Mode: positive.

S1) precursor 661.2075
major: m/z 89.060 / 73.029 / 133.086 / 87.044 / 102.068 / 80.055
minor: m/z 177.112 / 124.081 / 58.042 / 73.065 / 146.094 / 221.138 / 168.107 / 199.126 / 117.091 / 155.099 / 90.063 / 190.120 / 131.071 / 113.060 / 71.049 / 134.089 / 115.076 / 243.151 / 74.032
Fragments with one fitting formula: 133.086 C6H13O3+, 117.091 C6H13O2+, 89.060 C4H9O2+, 87.044 C4H7O2+, 73.065 C4H9O+, 73.029 C3H5O2+. Often a marker: 133.086 (polyethylene glycol unit), 89.060 (polyethylene glycol unit); isomers are possible. Formula: undetermined. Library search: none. It comes off at 4.1 min.

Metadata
Species: Homo sapiens
MS platform: Q Exactive
Study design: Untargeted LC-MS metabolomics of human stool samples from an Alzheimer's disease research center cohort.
Material: stool
Study: U19 Stanford ADRC Samples
Keywords: metabolomics, stool samples
Repository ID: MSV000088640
